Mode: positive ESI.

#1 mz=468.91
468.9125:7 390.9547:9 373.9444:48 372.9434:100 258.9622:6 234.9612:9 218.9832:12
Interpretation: Reads as inorganic or metal-containing ion. (p = 0.80). It comes off at 137 s.

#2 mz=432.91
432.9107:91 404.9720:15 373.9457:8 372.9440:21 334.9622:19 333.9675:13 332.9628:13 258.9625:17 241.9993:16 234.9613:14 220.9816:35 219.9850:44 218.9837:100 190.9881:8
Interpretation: Reads as inorganic or metal-containing ion. (p = 0.65). It comes off at 138 s.

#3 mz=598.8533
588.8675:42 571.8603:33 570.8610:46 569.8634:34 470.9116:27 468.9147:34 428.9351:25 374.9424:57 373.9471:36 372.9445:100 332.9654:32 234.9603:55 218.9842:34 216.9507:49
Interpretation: Reads as inorganic or metal-containing ion. (p = 0.80). It comes off at 139 s.

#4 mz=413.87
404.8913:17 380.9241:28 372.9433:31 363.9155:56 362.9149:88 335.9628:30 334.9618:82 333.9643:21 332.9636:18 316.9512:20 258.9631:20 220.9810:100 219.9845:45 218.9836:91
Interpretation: Reads as inorganic or metal-containing ion. (p = 0.80). It comes off at 139 s.

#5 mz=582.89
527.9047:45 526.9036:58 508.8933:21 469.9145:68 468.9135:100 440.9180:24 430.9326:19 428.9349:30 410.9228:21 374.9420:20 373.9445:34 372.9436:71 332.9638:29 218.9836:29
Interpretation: Reads as inorganic or metal-containing ion. (p = 0.80). It comes off at 139 s.

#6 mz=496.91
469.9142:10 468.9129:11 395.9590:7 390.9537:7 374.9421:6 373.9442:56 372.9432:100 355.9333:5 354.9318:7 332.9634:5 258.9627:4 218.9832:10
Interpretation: Reads as inorganic or metal-containing ion. (p = 0.80). It comes off at 140 s.

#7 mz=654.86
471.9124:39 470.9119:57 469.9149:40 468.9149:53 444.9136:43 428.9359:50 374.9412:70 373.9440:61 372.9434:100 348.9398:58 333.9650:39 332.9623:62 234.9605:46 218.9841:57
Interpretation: Reads as inorganic or metal-containing ion. (p = 0.80). It comes off at 140 s.

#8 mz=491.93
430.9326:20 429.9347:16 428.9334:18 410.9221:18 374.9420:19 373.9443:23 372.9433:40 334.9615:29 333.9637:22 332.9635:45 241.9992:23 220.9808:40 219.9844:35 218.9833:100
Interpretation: Reads as inorganic or metal-containing ion. (p = 0.80). It comes off at 141 s.

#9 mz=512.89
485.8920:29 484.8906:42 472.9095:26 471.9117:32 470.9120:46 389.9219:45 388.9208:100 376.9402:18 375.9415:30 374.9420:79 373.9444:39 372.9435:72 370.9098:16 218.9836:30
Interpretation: Reads as inorganic or metal-containing ion. (p = 0.80). It comes off at 142 s.

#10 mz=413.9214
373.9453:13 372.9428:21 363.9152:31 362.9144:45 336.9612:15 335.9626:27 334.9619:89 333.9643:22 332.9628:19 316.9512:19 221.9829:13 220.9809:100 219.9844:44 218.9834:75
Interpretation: Reads as inorganic or metal-containing ion. (p = 0.80). It comes off at 142 s.

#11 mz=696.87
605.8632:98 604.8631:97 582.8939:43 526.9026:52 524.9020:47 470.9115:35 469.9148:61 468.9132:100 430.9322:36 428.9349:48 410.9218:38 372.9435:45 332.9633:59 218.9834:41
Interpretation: Reads as inorganic or metal-containing ion. (p = 0.80). It comes off at 142 s.

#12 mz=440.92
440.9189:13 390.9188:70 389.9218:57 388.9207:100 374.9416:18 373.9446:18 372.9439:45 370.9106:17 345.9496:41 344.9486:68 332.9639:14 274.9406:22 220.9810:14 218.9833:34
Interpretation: Reads as inorganic or metal-containing ion. (p = 0.80). It comes off at 143 s.

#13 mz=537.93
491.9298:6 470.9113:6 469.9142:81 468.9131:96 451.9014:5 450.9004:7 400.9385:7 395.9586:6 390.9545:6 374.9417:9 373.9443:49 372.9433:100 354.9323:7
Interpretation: Reads as inorganic or metal-containing ion. (p = 0.65). It comes off at 144 s.

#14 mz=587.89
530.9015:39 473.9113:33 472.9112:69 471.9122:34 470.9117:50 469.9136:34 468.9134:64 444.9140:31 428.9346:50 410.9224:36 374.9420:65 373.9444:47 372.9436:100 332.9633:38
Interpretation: Reads as inorganic or metal-containing ion. (p = 0.65). It comes off at 144 s.

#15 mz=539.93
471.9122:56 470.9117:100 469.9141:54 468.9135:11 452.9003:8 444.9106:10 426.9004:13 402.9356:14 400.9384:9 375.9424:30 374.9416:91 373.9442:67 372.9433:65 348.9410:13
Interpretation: Reads as inorganic or metal-containing ion. (p = 0.65). It comes off at 144 s.

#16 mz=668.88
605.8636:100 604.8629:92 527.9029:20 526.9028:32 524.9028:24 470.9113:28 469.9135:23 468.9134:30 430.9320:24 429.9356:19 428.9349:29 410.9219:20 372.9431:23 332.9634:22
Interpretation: Reads as inorganic or metal-containing ion. (p = 0.80). It comes off at 144 s.

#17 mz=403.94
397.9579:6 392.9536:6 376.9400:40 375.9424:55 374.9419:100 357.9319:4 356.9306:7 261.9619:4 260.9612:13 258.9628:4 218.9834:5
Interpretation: Reads as inorganic or metal-containing ion. (p = 0.80). It comes off at 145 s.

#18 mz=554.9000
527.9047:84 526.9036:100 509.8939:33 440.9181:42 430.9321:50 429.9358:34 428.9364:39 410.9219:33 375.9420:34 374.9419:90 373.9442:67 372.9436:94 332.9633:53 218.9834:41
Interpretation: Reads as inorganic or metal-containing ion. (p = 0.65). It comes off at 145 s.

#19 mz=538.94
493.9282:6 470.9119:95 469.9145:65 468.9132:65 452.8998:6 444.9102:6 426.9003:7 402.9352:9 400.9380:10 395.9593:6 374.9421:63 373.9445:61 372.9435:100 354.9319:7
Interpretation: Reads as inorganic or metal-containing ion. (p = 0.65). It comes off at 145 s.

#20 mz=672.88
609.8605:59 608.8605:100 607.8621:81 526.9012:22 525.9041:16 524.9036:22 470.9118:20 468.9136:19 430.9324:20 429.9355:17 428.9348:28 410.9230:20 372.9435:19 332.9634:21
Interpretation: Reads as inorganic or metal-containing ion. (p = 0.80). It comes off at 146 s.

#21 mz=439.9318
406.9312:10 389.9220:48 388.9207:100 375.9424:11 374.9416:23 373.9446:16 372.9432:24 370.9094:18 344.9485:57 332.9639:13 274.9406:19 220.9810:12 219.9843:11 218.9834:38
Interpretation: Reads as inorganic or metal-containing ion. (p = 0.65). It comes off at 146 s.

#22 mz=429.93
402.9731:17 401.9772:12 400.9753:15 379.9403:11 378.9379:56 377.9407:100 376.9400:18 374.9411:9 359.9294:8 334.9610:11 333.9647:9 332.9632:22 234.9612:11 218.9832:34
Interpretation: Reads as inorganic or metal-containing ion. (p = 0.80). It comes off at 147 s.

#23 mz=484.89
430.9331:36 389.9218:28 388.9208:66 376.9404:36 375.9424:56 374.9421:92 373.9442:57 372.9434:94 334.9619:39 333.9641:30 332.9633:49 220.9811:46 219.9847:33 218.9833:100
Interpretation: Reads as inorganic or metal-containing ion. (p = 0.65). It comes off at 147 s.

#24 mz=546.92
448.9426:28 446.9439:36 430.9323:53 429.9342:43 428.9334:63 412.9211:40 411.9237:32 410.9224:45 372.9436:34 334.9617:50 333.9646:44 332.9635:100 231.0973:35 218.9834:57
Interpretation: Reads as inorganic or metal-containing ion. (p = 0.80). It comes off at 148 s.

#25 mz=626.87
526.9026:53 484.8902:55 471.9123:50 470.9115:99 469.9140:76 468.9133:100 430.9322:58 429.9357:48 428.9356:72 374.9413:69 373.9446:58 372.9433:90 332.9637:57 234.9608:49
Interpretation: Reads as inorganic or metal-containing ion. (p = 0.65). It comes off at 148 s.

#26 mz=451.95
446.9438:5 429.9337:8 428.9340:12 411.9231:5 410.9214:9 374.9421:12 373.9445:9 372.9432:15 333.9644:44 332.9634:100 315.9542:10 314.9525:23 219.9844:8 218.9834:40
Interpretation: Reads as inorganic or metal-containing ion. (p = 0.80). It comes off at 149 s.

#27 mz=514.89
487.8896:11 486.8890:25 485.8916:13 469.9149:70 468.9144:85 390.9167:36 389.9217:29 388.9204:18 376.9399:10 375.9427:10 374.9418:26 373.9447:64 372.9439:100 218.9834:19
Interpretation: Reads as inorganic or metal-containing ion. (p = 0.65). It comes off at 149 s.

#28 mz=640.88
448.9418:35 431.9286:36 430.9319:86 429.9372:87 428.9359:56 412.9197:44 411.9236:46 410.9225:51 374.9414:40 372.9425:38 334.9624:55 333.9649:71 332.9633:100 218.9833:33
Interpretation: Reads as inorganic or metal-containing ion. (p = 0.80). It comes off at 149 s.

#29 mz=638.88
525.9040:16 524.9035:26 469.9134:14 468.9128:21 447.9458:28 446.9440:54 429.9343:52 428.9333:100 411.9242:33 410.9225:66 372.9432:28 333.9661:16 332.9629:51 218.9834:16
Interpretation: Reads as inorganic or metal-containing ion. (p = 0.80). It comes off at 149 s.

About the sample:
Organism or sample type: Theonella swinhoei
MS platform: Q Exactive
Preparation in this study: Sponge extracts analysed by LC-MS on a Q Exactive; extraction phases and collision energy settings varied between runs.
Sample: material: sponge tissue
Project: Theonella swinhoei (white chemotype)
